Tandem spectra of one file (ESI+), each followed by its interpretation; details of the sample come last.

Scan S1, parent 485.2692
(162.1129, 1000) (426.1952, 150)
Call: Neutral losses: C3H9N to 426.1952. Fragments with one fitting formula: 162.1129 C7H16NO3+. Collision energy 25.

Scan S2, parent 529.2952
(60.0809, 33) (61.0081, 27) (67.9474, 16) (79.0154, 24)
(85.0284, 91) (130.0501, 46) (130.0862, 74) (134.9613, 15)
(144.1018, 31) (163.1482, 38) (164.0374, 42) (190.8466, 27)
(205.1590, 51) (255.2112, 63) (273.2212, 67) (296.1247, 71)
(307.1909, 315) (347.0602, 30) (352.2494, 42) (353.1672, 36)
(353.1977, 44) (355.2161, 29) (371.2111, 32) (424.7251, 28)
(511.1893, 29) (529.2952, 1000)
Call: Fragments with one fitting formula: 163.1482 C12H19+, 144.1018 C7H14NO2+, 130.0862 C6H12NO2+, 130.0501 C5H8NO3+, 85.0284 C4H5O2+, 60.0809 C3H10N+. Collision energy 25.

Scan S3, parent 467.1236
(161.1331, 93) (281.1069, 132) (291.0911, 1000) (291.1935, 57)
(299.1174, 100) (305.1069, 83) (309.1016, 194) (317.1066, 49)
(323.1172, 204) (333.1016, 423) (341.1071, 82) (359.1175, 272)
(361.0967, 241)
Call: Tentative formulas, best first: C19H23N4O8S+ (94% of fragment height); C18H29O10P2+ (94% of fragment height). If right, neutral C19H22N4O8S, [M+H]+. Under C19H23N4O8S+: peaks explained: 341.1071 C17H17N4O2S+, 305.1069 C14H17N4O2S+, 299.1174 C12H19N4O3S+, 281.1069 C12H17N4O2S+, 161.1331 C12H17+. Neutral losses: C6H8O6 to 291.0911. Collision energy 25.

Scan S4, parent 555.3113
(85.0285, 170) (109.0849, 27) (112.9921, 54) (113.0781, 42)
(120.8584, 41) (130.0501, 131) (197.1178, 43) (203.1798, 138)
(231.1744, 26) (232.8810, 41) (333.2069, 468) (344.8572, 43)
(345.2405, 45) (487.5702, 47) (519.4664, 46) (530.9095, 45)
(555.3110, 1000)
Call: Fragments with one fitting formula: 130.0501 C5H8NO3+, 85.0285 C4H5O2+. Collision energy 25.

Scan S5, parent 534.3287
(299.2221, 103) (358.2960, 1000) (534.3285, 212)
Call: Tentative formulas, best first: C26H48NO10+ (79% of fragment height). Neutral losses: C6H8O6 to 358.2960. Collision energy 25.

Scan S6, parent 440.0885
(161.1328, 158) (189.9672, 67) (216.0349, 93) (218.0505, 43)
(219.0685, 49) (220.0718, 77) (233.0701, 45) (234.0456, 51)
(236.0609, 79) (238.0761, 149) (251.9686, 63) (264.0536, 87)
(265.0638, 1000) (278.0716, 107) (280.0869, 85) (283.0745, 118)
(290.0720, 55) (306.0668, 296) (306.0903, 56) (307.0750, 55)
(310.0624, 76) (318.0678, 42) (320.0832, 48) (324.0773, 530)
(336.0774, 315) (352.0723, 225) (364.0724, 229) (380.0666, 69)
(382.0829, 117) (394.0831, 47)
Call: Fragments with one fitting formula: 161.1328 C12H17+. Collision energy 25.

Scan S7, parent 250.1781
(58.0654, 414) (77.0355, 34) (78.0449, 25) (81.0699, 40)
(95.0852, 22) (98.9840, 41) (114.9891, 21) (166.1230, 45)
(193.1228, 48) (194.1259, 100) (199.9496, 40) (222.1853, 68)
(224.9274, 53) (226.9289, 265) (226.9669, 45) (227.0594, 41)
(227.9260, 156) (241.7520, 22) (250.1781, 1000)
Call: Fragments with one fitting formula: 95.0852 C7H11+, 81.0699 C6H9+, 58.0654 C3H8N+. Collision energy 25.

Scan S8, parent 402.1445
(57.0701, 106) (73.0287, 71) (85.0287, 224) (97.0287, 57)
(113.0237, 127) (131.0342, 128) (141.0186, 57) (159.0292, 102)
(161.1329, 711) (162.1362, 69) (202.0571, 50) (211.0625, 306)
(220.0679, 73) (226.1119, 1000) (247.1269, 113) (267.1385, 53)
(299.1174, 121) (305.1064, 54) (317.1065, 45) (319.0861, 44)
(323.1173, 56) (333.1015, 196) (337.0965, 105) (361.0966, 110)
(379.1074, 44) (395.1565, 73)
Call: Neutral losses: C6H8O6 to 226.1119. Fragments with one fitting formula: 161.1329 C12H17+, 159.0292 C6H7O5+, 141.0186 C6H5O4+, 131.0342 C5H7O4+, 113.0237 C5H5O3+, 97.0287 C5H5O2+, 85.0287 C4H5O2+, 73.0287 C3H5O2+, 57.0701 C4H9+. Collision energy 25.

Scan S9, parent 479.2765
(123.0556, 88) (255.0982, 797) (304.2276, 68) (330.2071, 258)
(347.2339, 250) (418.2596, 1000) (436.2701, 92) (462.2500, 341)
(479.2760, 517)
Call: Ion formula probably C25H39N2O7+. Confidence 0.71. Collision energy 25.
Peak formulas, by exact mass: 123.0556 C6H7N2O+ | 255.0982 C11H15N2O5+ | 304.2276 C19H30NO2+ (C6H9NO5 lost) | 330.2071 C20H28NO3+ (C5H11NO4 lost) | 347.2339 C20H31N2O3+ (C5H8O4 lost) | 418.2596 C24H36NO5+ (CH3NO2 lost) | 436.2701 C24H38NO6+ (HNCO lost) | 462.2500 C25H36NO7+ (NH3 lost) | 479.2760 C25H39N2O7+ precursor

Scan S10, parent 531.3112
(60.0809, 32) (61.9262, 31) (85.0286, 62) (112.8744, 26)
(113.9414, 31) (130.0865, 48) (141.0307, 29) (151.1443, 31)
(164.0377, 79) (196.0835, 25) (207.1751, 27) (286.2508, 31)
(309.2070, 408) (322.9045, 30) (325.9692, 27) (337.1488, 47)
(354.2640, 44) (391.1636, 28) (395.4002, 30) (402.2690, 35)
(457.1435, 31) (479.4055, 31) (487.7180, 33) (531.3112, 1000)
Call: Fragments with one fitting formula: 130.0865 C6H12NO2+, 85.0286 C4H5O2+, 60.0809 C3H10N+. Collision energy 25.

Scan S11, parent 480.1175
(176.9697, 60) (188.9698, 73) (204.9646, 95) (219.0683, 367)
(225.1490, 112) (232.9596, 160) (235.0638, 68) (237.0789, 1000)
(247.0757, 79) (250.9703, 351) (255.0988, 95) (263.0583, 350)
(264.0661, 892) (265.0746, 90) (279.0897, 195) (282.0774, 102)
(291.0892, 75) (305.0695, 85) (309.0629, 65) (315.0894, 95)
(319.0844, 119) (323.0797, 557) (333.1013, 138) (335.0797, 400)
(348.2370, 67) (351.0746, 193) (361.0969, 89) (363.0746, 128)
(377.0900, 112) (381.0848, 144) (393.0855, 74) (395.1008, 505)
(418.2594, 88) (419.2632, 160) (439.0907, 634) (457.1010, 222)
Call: Likely iron adduct ion: FeC17H30NO11+. Confidence 0.78. Collision energy 25.

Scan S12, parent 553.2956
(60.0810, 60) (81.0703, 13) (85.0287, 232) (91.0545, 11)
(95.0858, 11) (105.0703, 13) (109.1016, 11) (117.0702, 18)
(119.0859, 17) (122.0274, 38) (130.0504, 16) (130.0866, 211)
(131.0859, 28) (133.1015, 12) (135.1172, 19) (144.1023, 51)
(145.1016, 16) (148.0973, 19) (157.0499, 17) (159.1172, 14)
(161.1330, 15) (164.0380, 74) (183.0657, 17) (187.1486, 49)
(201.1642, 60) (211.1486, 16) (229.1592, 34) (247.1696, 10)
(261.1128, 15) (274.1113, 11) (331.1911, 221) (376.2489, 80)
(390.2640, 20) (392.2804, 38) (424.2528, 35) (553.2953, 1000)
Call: Tentative formulas, best first: C28H45N2O7S+ (100% of fragment height). Neutral losses: C5H7NO3 to 424.2528. Fragments with one fitting formula: 161.1330 C12H17+, 159.1172 C12H15+, 157.0499 C7H9O4+, 148.0973 C6H14NO3+, 145.1016 C11H13+, 144.1023 C7H14NO2+, 135.1172 C10H15+, 133.1015 C10H13+, 131.0859 C10H11+, 130.0866 C6H12NO2+, 130.0504 C5H8NO3+, 119.0859 C9H11+, 117.0702 C9H9+, 105.0703 C8H9+, 85.0287 C4H5O2+, 81.0703 C6H9+, 60.0810 C3H10N+. Collision energy 25.

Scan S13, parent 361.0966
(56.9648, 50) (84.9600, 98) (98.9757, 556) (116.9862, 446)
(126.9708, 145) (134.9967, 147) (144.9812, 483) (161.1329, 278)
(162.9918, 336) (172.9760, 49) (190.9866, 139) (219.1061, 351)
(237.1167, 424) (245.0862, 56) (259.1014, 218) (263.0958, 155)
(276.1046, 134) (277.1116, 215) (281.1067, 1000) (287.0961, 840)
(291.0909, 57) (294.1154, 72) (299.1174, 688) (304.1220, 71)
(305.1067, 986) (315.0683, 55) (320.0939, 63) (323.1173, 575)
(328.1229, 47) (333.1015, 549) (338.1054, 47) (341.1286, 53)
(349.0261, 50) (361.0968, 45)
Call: Tentative formulas, best first: C15H23O6P2+ (81% of fragment height). Neutral losses: CO to 333.1015, C2H2O3 to 287.0961. Fragments with one fitting formula: 161.1329 C12H17+. Collision energy 25.

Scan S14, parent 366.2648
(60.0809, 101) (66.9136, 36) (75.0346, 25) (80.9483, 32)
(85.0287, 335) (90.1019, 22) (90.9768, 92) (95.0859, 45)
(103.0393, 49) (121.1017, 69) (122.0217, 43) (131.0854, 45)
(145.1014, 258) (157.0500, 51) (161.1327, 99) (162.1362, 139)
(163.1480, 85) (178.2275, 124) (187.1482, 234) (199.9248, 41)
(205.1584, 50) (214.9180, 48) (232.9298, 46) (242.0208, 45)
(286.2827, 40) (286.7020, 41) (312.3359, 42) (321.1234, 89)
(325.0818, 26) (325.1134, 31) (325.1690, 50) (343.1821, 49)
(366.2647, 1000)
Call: Ion formula probably C21H36NO4+. Confidence 0.57. Collision energy 25.
Peak formulas, by exact mass: 60.0809 C3H10N+ | 85.0287 C4H5O2+ | 95.0859 C7H11+ | 103.0393 C4H7O3+ | 121.1017 C9H13+ | 131.0854 C10H11+ | 145.1014 C11H13+ | 157.0500 C7H9O4+ | 161.1327 C12H17+ | 163.1480 C12H19+ | 187.1482 C14H19+ (C7H17NO4 lost) | 205.1584 C14H21O+ (C7H15NO3 lost) | 366.2647 C21H36NO4+ precursor

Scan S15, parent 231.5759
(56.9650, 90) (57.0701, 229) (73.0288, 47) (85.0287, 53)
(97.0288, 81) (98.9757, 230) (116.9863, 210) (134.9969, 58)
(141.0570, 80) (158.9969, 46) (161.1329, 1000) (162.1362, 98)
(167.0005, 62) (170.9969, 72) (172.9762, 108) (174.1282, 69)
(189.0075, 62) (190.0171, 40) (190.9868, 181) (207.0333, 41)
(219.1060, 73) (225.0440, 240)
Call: Unassigned. Collision energy 25.

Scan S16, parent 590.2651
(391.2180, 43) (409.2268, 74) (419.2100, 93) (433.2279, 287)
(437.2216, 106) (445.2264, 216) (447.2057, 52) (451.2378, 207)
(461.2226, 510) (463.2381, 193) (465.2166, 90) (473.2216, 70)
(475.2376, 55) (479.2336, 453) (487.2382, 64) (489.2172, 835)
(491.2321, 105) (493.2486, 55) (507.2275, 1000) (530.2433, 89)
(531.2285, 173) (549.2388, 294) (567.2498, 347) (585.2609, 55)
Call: Tentative formulas, best first: C36H36N3O5+ (87% of fragment height). Neutral losses: C5H7NO3 to 461.2226. Collision energy 25.

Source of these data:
Study organism: Homo sapiens
Project: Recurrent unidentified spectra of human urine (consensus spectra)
